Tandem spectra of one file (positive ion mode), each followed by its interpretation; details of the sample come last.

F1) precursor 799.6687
strong (>30%): 184.1127 [C13H14N+]
medium (5-30%): 781.7746 739.6615
weak (<5%): 740.6403
Call: C46H92N2O6P+; most likely C46H93N2O7P as [M+H-H2O]+. No structure assigned. Estimated probability 0.72. Retention time: 23.1 min.

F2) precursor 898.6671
strong (>30%): 715.6006 839.5928 [C49H85NaO7P+] 146.9820 [C2H5NaO4P+]
medium (5-30%): 693.6193 [C47H81O3+] 95.0853 [C7H11+] 898.6628 [C52H94NNaO7P+ (precursor)] 109.1011 [C8H13+] 97.1010 [C7H13+]
weak (<5%): 389.3778 [C27H49O+] 123.1170 111.1168 137.1327 184.0731
Call: Tentatively the lipid PC O-44:6 (C52H94NO7P, [M+Na]+). Estimated probability 0.67. Retention time: 23.2 min.

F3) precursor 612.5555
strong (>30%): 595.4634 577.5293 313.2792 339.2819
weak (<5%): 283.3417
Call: Ion formula C37H74NO5+; adduct and structure open. This scan alone may not settle the call. Some main peaks are unassigned, so the spectrum may be mixed. Retention time: 23.3 min.

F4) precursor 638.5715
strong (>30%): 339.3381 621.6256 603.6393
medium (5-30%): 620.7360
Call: Best ion formula, uncertain: C39H76NO5+. This scan alone may not settle the call. Some main peaks are unassigned, so the spectrum may be mixed. Retention time: 23.4 min.

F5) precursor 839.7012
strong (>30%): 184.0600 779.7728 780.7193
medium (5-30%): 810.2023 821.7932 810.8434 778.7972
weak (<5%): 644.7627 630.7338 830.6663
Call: Best ion formula, uncertain: C49H96N2O6P+. This scan alone may not settle the call. Retention time: 23.5 min.

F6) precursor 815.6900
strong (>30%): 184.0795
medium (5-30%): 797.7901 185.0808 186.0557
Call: Best ion formula, uncertain: C47H94N2O6P+. What was isolated is the M+2 isotope of that ion. Retention time: 23.5 min.

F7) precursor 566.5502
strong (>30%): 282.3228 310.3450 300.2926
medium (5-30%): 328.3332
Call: Best ion formula, uncertain: C36H72NO3+. This scan alone may not settle the call. Retention time: 23.5 min.

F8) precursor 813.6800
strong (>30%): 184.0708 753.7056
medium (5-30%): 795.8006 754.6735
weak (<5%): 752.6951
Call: Best ion formula, uncertain: C47H94N2O6P+. This scan alone may not settle the call. Retention time: 23.7 min.

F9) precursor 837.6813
strong (>30%): 654.6152 [C42H81NNaO2+] 778.6074 [C44H86NNaO6P+]
medium (5-30%): 146.9819 [C2H5NaO4P+] 632.6345 653.6007 837.6808 [C47H95N2NaO6P+ (precursor)]
weak (<5%): 184.0736
Call: Probably SM 42:1;O2, C47H95N2O6P, as [M+Na]+. Estimated probability 0.87. Retention time: 23.7 min.

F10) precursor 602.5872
strong (>30%): 584.5787 [C40H74NO+] 262.2854
medium (5-30%): 572.6244 264.2610 280.2822
weak (<5%): 585.2205
Call: Tentatively the lipid Cer 40:2;O2 (C40H77NO3, [M+H-H2O]+). This scan alone may not settle the call. Estimated probability 0.62. Retention time: 23.7 min.

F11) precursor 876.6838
strong (>30%): 184.0765 [C12H10NO+]
medium (5-30%): 526.3423 [C29H51O6P+•] 816.6376 590.5192
weak (<5%): 817.7026
Call: Tentatively the lipid PC O-44:6 (C52H94NO7P, [M+H]+). Estimated probability 0.67. Retention time: 23.8 min.

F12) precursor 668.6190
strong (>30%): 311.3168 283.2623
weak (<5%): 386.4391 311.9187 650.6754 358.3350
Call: Best ion formula, uncertain: C41H82NO5+. This scan alone may not settle the call. Retention time: 23.8 min.

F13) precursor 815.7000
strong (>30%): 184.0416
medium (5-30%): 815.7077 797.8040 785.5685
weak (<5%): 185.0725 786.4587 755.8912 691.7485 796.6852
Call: Best ion formula, uncertain: C47H96N2O6P+. Some main peaks are unassigned, so the spectrum may be mixed. Retention time: 23.9 min.

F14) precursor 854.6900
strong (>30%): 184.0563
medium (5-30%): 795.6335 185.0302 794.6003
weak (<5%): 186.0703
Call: Best ion formula, uncertain: C50H95NO7P+. What was isolated is the M+2 isotope of that ion. Retention time: 24.0 min.

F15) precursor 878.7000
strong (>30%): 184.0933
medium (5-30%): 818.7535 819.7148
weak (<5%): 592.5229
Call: Best ion formula, uncertain: C52H97NO7P+. This scan alone may not settle the call. Retention time: 24.1 min.

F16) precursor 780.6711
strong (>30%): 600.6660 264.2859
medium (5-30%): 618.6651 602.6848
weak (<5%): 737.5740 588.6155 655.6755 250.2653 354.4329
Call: Ion formula C47H90NO7+; adduct and structure open. This scan alone may not settle the call. Retention time: 24.1 min.

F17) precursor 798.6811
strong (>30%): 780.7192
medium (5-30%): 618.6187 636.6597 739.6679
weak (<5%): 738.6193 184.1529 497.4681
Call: Ion formula C47H92NO8+; adduct and structure open. This scan alone may not settle the call. Some main peaks are unassigned, so the spectrum may be mixed. Retention time: 24.1 min.

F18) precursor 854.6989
strong (>30%): 184.0390 [C11H6NO2+]
medium (5-30%): 795.6705 794.7352
weak (<5%): 185.0567 825.5527 592.5117
Call: Best ion formula, uncertain: C50H97NO7P+. This scan alone may not settle the call. Estimated probability 0.71. Retention time: 24.2 min.

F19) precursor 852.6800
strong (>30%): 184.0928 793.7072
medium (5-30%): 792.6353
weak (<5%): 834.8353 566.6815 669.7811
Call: Best ion formula, uncertain: C50H95NO7P+. This scan alone may not settle the call. Retention time: 24.2 min.

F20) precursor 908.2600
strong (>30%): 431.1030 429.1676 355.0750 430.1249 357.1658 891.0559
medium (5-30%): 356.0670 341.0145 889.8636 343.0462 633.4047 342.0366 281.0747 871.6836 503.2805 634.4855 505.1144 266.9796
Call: Reads as siloxane background ion. This scan alone may not settle the call. Estimated probability 0.93. Retention time: 24.2 min.

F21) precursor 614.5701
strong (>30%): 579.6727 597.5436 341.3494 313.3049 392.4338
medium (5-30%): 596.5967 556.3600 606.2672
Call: Best ion formula, uncertain: C37H76NO5+. This scan alone may not settle the call. Retention time: 24.3 min.

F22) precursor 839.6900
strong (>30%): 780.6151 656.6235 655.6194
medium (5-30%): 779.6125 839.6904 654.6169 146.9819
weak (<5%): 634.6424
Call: Best ion formula, uncertain: C47H95N2NaO6P+. What was isolated is the M+2 isotope of that ion. Estimated probability 0.60. Retention time: 24.3 min.

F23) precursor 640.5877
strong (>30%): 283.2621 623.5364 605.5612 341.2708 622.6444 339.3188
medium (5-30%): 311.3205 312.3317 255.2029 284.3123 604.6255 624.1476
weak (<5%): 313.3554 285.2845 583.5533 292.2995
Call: Best ion formula, uncertain: C39H78NO5+. Retention time: 24.4 min.

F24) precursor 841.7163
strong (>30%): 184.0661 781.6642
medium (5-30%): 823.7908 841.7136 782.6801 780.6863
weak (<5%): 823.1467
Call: Best ion formula, uncertain: C49H98N2O6P+. This scan alone may not settle the call. Retention time: 24.4 min.

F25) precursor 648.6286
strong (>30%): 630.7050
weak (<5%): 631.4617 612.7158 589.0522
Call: Best ion formula, uncertain: C42H82NO3+. Another ion of the same compound would help confirm this. Some main peaks are unassigned, so the spectrum may be mixed. Retention time: 24.5 min.

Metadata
Acquired on: LTQ Velos ETD
Method: LC-MS/MS lipidomics positive mode
Run type: pooled QC
Project: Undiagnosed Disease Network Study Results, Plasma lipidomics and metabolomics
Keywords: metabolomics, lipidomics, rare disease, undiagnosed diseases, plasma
